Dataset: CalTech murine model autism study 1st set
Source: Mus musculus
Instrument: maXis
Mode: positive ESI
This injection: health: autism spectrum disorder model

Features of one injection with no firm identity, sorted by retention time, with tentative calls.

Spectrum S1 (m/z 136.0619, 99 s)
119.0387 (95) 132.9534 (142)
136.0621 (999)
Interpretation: Composition C5H6N5+; not identified further. A better scan would help confirm this.

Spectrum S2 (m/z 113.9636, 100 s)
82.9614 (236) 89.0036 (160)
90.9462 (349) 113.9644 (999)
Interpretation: Likely iron adduct ion: FeC2H4NO+. A better scan would help confirm this. (p = 0.89)

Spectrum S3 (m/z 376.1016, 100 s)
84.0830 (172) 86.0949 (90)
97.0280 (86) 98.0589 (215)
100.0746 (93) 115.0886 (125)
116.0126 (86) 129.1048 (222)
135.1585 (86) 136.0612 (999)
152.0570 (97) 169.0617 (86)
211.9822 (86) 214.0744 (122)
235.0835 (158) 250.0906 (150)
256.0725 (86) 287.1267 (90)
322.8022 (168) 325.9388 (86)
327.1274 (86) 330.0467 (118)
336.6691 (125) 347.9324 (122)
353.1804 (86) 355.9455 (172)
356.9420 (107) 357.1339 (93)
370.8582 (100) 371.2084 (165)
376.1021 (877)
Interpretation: Composition C12H19N5O7P+; not identified further. A better scan would help confirm this.

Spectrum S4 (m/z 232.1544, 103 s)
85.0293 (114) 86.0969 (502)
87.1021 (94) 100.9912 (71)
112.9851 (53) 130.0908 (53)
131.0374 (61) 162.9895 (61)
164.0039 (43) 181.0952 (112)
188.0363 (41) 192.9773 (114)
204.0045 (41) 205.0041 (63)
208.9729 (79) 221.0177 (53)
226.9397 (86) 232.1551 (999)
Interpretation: Best ion formula, uncertain: C11H22NO4+.

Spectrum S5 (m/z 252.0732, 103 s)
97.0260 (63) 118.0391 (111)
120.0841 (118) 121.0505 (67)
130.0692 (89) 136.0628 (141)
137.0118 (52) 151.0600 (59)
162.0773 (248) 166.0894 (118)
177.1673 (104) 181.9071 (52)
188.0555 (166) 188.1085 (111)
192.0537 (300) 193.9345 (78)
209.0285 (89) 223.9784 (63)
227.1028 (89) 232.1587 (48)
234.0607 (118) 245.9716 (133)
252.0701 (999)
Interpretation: Best ion formula, uncertain: C9H10N5O4+.

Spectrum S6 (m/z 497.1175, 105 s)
86.0604 (123) [C4H8NO+] 87.0565 (175)
105.0645 (127) [C3H9N2O2+] 111.0729 (101)
112.8546 (104) 118.0538 (116)
120.0667 (145) [C7H8N2+•] 120.0831 (198)
127.0415 (104) 129.1011 (130) [C6H13N2O+]
130.0841 (104) 136.0613 (999) [C5H6N5+]
139.0847 (101) 142.0295 (97)
159.0110 (97) 160.9888 (112)
176.0845 (97) 181.0595 (104)
184.0970 (186) [C9H14NO3+] 211.1437 (179)
213.1254 (116) 231.0356 (138)
261.1222 (101) 280.0121 (119)
321.9614 (104) 348.0721 (641)
400.2240 (149) 428.0305 (294)
428.7112 (138) 435.8442 (104)
437.1597 (130) 464.1093 (101)
488.2104 (164) 490.2539 (108)
494.1747 (101) 497.1189 (649) [C18H22N6O9P+ precursor]
Interpretation: Ion C18H22N6O9P+, likely [M+H]+ of C18H21N6O9P; structure open. (p = 0.75).
Structure candidates for C18H21N6O9P [M+H]+, most likely first: 2-Amino-3-hydroxy-4-methylbenzoyl-AMP, Cc1ccc(C(=O)OP(=O)(O)OCC2OC(n3cnc4c(N)ncnc43)C(O)C2O)c(N)c1O, p=0.48; Cc1ncc(COP(=O)(O)OC2C(CO)OC(n3cnc4c(N)ncnc43)C2O)c(C=O)c1O, p=0.06; not listed, p=0.46

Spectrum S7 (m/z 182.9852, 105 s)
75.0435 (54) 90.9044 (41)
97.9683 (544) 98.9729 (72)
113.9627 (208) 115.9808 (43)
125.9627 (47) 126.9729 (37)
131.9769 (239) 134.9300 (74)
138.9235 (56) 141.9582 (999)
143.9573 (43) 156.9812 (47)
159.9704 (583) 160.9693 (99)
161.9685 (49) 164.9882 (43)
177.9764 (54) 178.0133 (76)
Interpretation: Reads as inorganic or metal-containing ion. (p = 0.80)

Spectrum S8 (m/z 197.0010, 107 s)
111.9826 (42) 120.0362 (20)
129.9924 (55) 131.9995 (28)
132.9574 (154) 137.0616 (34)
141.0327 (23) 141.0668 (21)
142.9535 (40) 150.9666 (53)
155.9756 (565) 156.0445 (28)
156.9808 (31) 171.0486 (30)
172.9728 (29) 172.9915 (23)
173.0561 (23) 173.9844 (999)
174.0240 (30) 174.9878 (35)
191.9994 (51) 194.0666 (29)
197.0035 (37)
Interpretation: Reads as inorganic or metal-containing ion. (p = 0.80)

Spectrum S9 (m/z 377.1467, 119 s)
84.0820 (82) 129.1044 (178)
136.0630 (105) [C7H8N2O+•] 137.0985 (51)
141.1043 (65) 153.0952 (112)
181.1328 (70) [C10H17N2O+] 189.0855 (59) [C7H13N2O4+]
197.1306 (65) 207.0775 (61) [C13H12NaO+]
216.0769 (103) [C14H11NNa+] 219.1341 (61)
227.1058 (61) [C15H15O2+] 233.0728 (59)
243.0902 (641) [C17H11N2+] 244.0872 (94) [C18H12O+•]
245.0578 (56) 257.8542 (59)
260.1409 (68) 265.9620 (68)
280.9826 (75) 281.0352 (77)
287.0063 (54) 296.1799 (61)
297.0529 (65) 304.9847 (108)
305.0135 (56) 317.1801 (63)
329.0610 (56) 333.9405 (68)
349.7727 (70) 358.1267 (115)
359.1810 (59) 366.1637 (56)
373.2908 (54) 377.1426 (999) [C20H22N2NaO4+ precursor]
Interpretation: Best ion formula, uncertain: C20H22N2NaO4+. (p = 0.59)

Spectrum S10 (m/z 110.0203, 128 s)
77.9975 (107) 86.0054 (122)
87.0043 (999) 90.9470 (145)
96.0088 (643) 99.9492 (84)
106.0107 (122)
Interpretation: Likely magnesium adduct ion: MgC2H4N3O+. (p = 0.92)

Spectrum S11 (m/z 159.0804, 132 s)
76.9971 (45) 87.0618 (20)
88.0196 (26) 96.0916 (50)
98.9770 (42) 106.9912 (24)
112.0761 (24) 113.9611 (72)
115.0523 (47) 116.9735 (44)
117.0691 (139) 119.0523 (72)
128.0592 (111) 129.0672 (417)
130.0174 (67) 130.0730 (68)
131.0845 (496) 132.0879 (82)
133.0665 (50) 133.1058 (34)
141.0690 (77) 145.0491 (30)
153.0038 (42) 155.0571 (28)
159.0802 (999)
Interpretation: Best ion formula, uncertain: C11H11O+. A better scan would help confirm this.

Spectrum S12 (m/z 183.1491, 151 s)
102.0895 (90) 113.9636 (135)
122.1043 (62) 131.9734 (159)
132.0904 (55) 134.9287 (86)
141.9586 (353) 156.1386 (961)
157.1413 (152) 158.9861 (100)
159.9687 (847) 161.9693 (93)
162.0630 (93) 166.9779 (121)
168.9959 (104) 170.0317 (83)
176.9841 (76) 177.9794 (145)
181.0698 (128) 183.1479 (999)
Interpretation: Ion C10H19N2O+, likely [M+H]+ of C10H18N2O; structure open. Much of the strong signal is not assigned to this ion.

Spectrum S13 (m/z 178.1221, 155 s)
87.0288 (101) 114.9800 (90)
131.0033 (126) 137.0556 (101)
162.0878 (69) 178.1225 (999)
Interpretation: Best ion formula, uncertain: C11H16NO+.

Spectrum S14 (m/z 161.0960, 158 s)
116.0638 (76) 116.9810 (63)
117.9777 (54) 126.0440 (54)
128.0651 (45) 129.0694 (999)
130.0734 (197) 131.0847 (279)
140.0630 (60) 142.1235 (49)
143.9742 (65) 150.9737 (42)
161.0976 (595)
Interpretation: Neutral losses: CH2O to 131.0847, CH4O to 129.0694. Formula candidates: C11H13O+ (score 0.52, explains 37%). Assuming C11H13O+: peaks explained: 131.0847 C10H11+, 129.0694 C10H9+.

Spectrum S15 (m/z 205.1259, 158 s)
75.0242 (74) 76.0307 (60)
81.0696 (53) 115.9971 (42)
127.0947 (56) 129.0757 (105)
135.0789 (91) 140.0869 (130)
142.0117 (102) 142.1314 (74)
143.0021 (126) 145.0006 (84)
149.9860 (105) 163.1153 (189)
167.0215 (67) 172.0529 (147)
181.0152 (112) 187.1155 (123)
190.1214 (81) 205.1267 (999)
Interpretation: Neutral losses: H2O to 187.1155, C2H2O to 163.1153.

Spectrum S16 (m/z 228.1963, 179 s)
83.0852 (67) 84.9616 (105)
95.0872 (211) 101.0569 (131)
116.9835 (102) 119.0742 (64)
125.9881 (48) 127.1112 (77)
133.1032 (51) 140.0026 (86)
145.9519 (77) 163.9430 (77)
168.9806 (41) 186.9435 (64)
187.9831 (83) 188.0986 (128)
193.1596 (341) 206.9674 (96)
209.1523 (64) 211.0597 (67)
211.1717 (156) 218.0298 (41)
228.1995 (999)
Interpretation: Neutral losses: H2O + NH3 to 193.1596. Small ions: 83.0852 C6H11+.
